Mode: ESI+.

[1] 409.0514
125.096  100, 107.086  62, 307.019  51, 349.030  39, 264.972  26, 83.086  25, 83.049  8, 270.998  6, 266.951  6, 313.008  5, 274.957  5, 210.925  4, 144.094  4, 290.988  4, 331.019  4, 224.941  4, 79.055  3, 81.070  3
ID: By mass alone: 107.086 C8H11+, 83.086 C6H11+. It comes off at 9.5 min.

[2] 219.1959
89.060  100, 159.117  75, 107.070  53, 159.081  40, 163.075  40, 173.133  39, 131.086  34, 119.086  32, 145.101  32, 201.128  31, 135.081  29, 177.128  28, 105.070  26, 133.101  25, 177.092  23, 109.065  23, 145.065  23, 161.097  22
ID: By mass alone: 107.070 C4H11O3+, 89.060 C4H9O2+. Commonly read as 89.060 (polyethylene glycol unit), though other structures fit. It comes off at 9.5 min.

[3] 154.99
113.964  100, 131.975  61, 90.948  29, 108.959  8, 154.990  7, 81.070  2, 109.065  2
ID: Reads as iron adduct ion (FeC4H7N2O+). It comes off at 9.5 min.

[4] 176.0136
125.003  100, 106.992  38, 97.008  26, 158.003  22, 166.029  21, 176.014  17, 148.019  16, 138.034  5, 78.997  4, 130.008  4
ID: Not annotated. It comes off at 9.5 min.

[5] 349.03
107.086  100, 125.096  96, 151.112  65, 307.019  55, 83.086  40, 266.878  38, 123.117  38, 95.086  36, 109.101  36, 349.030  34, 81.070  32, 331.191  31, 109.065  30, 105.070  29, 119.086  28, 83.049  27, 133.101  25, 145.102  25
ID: By mass alone: 123.117 C9H15+, 107.086 C8H11+, 83.086 C6H11+. It comes off at 9.6 min.

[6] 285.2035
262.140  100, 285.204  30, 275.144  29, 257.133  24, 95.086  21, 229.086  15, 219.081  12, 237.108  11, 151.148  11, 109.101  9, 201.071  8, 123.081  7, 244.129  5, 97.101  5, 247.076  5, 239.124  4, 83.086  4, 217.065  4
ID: Unassigned. It comes off at 9.6 min.

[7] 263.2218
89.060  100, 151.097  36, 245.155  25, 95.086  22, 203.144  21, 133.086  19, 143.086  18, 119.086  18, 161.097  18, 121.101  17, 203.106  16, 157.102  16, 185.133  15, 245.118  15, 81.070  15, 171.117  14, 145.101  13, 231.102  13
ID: By mass alone: 89.060 C4H9O2+. Commonly read as 89.060 (polyethylene glycol unit), though other structures fit. It comes off at 9.6 min.

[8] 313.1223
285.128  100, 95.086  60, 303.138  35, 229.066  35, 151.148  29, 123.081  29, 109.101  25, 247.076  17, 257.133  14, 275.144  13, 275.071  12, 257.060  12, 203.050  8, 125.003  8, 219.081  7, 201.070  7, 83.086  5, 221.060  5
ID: By mass alone: 151.148 C11H19+, 109.101 C8H13+, 95.086 C7H11+. It comes off at 9.6 min.

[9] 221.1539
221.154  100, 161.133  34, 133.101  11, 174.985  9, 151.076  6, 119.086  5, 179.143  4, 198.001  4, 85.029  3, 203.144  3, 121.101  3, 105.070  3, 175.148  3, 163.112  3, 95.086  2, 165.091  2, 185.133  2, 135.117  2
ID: By mass alone: 161.133 C12H17+, 133.101 C10H13+, 119.086 C9H11+. It comes off at 9.6 min.

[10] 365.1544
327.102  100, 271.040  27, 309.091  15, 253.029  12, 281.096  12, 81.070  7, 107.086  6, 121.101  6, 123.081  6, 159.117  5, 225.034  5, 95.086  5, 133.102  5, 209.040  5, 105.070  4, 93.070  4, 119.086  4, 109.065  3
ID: By mass alone: 121.101 C9H13+, 107.086 C8H11+, 81.070 C6H9+. It comes off at 9.6 min.

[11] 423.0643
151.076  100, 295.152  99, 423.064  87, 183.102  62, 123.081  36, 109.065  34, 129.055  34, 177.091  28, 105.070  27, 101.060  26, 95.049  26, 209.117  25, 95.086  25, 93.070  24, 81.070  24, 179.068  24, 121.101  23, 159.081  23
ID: By mass alone: 123.081 C8H11O+, 105.070 C8H9+, 101.060 C5H9O2+. It comes off at 9.7 min.

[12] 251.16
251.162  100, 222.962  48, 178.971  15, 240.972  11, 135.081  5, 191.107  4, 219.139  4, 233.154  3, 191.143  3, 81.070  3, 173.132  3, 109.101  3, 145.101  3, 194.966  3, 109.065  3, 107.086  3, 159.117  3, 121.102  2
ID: By mass alone: 159.117 C12H15+, 81.070 C6H9+. It comes off at 9.7 min.

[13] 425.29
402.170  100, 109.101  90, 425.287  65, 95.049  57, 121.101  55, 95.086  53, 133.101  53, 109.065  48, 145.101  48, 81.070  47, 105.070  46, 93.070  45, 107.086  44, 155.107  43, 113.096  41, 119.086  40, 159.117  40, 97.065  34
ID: By mass alone: 121.101 C9H13+, 109.101 C8H13+, 95.049 C6H7O+. It comes off at 9.7 min.

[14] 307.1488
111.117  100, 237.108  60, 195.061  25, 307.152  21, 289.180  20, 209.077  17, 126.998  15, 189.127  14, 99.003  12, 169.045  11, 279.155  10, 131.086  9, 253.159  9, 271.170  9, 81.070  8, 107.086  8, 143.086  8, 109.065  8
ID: By mass alone: 131.086 C10H11+, 111.117 C8H15+, 81.070 C6H9+. It comes off at 9.7 min.

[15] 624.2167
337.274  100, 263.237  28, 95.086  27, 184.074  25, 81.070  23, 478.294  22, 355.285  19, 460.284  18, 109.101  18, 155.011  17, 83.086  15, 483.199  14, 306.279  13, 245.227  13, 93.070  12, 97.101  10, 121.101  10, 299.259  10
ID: By mass alone: 109.101 C8H13+, 95.086 C7H11+, 81.070 C6H9+. It comes off at 9.7 min.

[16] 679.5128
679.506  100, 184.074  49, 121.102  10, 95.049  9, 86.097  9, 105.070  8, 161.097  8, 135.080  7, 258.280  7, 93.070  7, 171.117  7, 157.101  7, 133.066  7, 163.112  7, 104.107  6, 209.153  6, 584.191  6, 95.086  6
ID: By mass alone: 121.102 C9H13+, 105.070 C8H9+, 86.097 C5H12N+. It comes off at 9.7 min.

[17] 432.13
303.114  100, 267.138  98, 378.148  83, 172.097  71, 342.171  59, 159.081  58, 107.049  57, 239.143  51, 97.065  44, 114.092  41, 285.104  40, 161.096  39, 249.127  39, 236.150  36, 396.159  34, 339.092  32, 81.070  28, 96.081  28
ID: By mass alone: 96.081 C6H10N+, 81.070 C6H9+. It comes off at 9.7 min.

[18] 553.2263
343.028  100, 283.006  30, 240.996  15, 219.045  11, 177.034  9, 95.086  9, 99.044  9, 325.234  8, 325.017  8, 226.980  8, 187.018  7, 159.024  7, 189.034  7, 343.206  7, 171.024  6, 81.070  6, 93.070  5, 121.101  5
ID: By mass alone: 95.086 C7H11+, 93.070 C7H9+, 81.070 C6H9+. It comes off at 9.7 min.

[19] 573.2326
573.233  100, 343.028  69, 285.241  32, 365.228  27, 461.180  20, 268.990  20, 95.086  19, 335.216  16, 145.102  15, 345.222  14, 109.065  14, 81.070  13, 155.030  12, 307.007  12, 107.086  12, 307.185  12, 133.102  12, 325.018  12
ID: By mass alone: 145.102 C11H13+, 95.086 C7H11+, 81.070 C6H9+. It comes off at 9.7 min.

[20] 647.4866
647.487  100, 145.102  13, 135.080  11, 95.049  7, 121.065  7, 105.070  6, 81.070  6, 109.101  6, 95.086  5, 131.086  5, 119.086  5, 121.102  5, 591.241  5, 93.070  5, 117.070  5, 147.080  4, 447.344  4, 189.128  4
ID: By mass alone: 145.102 C11H13+, 105.070 C8H9+, 81.070 C6H9+. It comes off at 9.8 min.

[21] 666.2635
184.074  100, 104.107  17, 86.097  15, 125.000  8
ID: By mass alone: 104.107 C5H14NO+, 86.097 C5H12N+. Commonly read as 104.107 (choline), though other structures fit. It comes off at 9.8 min.

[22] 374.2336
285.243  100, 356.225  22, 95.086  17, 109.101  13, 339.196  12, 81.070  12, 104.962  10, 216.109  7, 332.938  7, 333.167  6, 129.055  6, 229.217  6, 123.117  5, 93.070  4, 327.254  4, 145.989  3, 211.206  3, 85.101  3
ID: By mass alone: 109.101 C8H13+, 95.086 C7H11+, 81.070 C6H9+. It comes off at 9.8 min.

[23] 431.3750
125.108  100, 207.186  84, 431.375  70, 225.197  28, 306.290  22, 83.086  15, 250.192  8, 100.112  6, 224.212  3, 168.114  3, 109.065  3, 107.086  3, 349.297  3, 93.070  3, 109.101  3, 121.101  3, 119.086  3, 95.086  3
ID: By mass alone: 125.108 C7H13N2+, 100.112 C6H14N+, 83.086 C6H11+. It comes off at 9.8 min.

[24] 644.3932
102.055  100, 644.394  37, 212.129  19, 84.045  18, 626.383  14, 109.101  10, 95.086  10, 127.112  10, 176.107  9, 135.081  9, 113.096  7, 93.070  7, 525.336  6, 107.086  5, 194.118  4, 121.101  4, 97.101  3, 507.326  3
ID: By mass alone: 109.101 C8H13+, 102.055 C4H8NO2+, 84.045 C4H6NO+. Commonly read as 84.045 (glutamate or glutamine fragment), though other structures fit. It comes off at 9.8 min.

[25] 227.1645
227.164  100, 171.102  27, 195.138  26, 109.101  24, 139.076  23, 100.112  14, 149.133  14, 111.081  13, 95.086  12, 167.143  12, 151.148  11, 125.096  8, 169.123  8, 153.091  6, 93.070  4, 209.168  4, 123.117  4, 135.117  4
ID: By mass alone: 149.133 C11H17+, 109.101 C8H13+, 95.086 C7H11+. It comes off at 9.8 min.

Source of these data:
Study organism: Pseudonitzschia
MS platform: Q-Exactive
Sample metadata: extract: unfiltered; material: coastal seawater dissolved organic matter; setting: coastal seawater site
Project: Pseudonitzschia Metabolomes
